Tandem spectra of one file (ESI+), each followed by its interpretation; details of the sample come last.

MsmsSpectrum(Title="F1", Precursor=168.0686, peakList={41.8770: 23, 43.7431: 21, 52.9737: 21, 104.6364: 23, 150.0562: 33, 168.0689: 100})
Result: The ion is C5H14NO3S+. A better scan would help confirm this. Elutes at 7.2 min. CE 50.

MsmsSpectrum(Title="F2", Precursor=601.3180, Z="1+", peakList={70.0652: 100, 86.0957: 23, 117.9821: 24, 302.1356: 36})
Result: The ion is C26H45N6O10+. A better scan would help confirm this. Elutes at 7.2 min. CE 50.
Fragment ions: 70.0652: C4H8N+ | 86.0957: C5H12N+ | 302.1356: C14H22O7+•

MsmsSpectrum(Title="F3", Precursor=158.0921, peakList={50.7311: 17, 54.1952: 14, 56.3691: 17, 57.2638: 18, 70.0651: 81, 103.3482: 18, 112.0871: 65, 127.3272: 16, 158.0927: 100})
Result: Ion C6H12N3O2+, likely [M+H]+ of C6H11N3O2; structure open. Class: Carboxylic acids and derivatives. Elutes at 7.2 min. CE 50.
Fragment ions: 70.0651: C4H8N+ (C2H4N2O2 lost) | 112.0871: C5H10N3+ (CH2O2 lost) | 158.0927: precursor

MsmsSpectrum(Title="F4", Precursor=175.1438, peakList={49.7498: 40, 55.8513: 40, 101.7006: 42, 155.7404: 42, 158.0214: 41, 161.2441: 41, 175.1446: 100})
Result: The ion is C8H19N2O2+. A better scan would help confirm this. The spectrum may be mixed. Elutes at 7.2 min. CE 50.

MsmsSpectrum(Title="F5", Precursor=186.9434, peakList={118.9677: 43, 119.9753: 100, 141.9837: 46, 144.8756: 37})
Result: Likely inorganic or metal-containing ion. The spectrum may be mixed. Elutes at 7.2 min. CE 50.

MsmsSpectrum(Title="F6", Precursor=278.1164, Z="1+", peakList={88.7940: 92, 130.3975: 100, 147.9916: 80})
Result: Tentative composition C10H20N3O4S+. A better scan would help confirm this. Some main peaks are unassigned, so the spectrum may be mixed. Elutes at 7.2 min. CE 50.

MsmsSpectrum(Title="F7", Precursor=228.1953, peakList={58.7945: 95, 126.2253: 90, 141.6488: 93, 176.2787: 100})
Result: The ion is C13H26NO2+. A better scan would help confirm this. Some main peaks are unassigned, so the spectrum may be mixed. The spectrum may be mixed. Elutes at 7.2 min. CE 50.

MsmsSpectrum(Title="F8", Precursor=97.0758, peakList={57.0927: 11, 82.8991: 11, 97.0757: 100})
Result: The ion is C5H9N2+. A better scan would help confirm this. Elutes at 7.2 min. CE 50.

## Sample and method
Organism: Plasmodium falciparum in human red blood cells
Acquired on: Thermo Orbitrap Exploris 240
Sample: time: 12 h; health: infected; material: red blood cells; strain: PfD7-GFP; dose: 41 µM; chromatography: HILIC; Atlantis Premier BEH Z-HILIC (100 x 2.1mm, 1.7um)
Title: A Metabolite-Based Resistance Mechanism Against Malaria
